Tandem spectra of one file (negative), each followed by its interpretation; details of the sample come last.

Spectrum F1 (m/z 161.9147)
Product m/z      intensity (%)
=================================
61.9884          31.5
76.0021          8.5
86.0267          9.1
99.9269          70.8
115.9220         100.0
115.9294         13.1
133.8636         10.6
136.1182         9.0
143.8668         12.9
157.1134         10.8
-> Reads as inorganic or metal-containing ion. The spectrum may be mixed. RT 32.2 min. CE 53.

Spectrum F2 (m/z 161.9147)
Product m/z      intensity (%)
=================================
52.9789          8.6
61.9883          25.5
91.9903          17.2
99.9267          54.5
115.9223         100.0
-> Reads as inorganic or metal-containing ion. The spectrum may be mixed. RT 30.8 min. CE 53.

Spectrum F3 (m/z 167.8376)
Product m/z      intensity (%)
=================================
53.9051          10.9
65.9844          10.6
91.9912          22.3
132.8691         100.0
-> Reads as inorganic or metal-containing ion. RT 30.5 min. CE 53.

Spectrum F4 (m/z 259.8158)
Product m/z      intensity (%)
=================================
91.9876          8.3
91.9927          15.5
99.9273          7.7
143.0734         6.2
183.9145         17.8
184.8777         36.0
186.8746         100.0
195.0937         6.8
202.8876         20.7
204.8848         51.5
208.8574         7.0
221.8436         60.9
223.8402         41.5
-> Reads as inorganic or metal-containing ion. RT 32.4 min. CE 53.

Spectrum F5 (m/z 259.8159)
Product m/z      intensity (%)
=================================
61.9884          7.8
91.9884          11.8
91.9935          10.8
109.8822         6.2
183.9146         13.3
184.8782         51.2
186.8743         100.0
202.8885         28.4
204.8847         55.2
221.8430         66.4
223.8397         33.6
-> Reads as inorganic or metal-containing ion. RT 31.1 min. CE 53.

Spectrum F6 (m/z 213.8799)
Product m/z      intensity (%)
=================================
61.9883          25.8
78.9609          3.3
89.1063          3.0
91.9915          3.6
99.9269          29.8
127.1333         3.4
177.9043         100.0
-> Reads as inorganic or metal-containing ion. RT 32.3 min. CE 53.

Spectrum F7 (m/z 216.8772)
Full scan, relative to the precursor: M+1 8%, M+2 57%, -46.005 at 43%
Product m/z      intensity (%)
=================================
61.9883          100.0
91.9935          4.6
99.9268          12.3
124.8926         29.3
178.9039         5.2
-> Reads as inorganic or metal-containing ion. This scan alone may not settle the call. RT 31.8 min. CE 53.

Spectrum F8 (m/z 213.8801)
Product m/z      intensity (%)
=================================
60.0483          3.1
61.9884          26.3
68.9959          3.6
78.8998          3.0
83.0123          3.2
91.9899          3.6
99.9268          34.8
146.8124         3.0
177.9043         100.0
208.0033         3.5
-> Reads as inorganic or metal-containing ion. RT 31.9 min. CE 53.

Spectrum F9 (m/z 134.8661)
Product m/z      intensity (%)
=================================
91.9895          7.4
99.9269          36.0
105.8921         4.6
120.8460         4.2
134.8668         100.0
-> Reads as inorganic or metal-containing ion. RT 32.4 min. CE 53.

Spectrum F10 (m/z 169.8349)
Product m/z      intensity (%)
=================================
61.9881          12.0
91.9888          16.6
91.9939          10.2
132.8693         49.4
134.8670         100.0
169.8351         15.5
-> Reads as inorganic or metal-containing ion. RT 31.2 min. CE 53.

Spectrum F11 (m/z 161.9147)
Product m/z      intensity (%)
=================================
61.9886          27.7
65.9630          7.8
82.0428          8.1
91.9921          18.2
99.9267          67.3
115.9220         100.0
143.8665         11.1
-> Reads as inorganic or metal-containing ion. The spectrum may be mixed. RT 32.7 min. CE 53.

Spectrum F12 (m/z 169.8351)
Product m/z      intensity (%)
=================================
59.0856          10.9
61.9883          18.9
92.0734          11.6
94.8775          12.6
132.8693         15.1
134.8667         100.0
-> Reads as inorganic or metal-containing ion. RT 30.7 min. CE 53.

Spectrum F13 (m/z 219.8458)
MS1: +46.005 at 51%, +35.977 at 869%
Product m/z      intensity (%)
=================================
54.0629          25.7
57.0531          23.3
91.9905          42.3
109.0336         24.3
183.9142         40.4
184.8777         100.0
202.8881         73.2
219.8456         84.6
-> Reads as inorganic or metal-containing ion. RT 32.7 min. CE 53.

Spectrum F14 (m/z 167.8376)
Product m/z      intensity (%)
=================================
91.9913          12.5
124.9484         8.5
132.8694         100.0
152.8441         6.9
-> Reads as inorganic or metal-containing ion. RT 32.2 min. CE 53.

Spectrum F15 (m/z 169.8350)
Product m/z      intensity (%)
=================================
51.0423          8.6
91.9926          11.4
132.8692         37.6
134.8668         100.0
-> Reads as inorganic or metal-containing ion. RT 31.6 min. CE 53.

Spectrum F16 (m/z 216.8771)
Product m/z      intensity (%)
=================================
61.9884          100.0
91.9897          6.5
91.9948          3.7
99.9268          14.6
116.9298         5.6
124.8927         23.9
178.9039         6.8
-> Reads as inorganic or metal-containing ion. This scan alone may not settle the call. The spectrum may be mixed. RT 32.3 min. CE 53.

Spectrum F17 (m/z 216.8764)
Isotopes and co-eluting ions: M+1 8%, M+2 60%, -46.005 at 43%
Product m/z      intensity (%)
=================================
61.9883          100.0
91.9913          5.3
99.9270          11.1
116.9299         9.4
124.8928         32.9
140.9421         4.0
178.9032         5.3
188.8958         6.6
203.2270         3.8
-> Reads as inorganic or metal-containing ion. This scan alone may not settle the call. RT 31.0 min. CE 53.

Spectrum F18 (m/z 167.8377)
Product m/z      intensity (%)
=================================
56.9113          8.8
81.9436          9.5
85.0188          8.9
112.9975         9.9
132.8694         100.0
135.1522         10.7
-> Reads as inorganic or metal-containing ion. RT 31.4 min. CE 53.

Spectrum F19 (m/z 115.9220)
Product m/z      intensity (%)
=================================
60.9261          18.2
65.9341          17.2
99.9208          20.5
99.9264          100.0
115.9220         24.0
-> Reads as inorganic or metal-containing ion. RT 30.5 min. CE 53.

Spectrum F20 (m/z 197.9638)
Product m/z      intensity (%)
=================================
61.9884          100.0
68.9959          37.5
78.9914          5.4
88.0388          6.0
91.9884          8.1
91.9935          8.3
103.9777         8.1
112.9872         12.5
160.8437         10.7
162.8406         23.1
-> Probably not a sample metabolite as such: salt cluster ion, C2NO5F3Na-. The spectrum may be mixed. RT 32.5 min. CE 53.

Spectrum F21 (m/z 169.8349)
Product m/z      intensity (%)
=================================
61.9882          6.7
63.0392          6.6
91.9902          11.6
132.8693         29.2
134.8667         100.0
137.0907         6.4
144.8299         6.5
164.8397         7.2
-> Reads as inorganic or metal-containing ion. RT 32.5 min. CE 53.

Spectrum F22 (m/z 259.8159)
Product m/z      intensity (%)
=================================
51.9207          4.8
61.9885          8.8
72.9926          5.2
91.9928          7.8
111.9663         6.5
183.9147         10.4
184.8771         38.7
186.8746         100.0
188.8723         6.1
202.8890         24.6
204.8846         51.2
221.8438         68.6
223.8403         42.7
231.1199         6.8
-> Reads as inorganic or metal-containing ion. RT 31.5 min. CE 53.

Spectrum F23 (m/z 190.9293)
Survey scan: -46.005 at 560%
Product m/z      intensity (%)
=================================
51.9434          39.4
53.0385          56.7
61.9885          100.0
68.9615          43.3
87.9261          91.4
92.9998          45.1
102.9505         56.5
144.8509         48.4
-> Reads as inorganic or metal-containing ion. RT 31.8 min. CE 53.

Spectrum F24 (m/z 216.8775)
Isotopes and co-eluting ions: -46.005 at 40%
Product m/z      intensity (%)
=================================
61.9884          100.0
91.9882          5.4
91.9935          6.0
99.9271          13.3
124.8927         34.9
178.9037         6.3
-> Reads as inorganic or metal-containing ion. This scan alone may not settle the call. RT 31.4 min. CE 53.

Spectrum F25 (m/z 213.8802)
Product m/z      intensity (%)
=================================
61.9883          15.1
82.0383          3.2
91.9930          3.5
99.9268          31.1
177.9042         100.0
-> Reads as inorganic or metal-containing ion. RT 31.0 min. CE 53.

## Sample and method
MS platform: Thermo Q Exactive Orbitrap
Study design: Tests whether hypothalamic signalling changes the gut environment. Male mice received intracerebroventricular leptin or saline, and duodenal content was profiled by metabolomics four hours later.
Run type: blank
Data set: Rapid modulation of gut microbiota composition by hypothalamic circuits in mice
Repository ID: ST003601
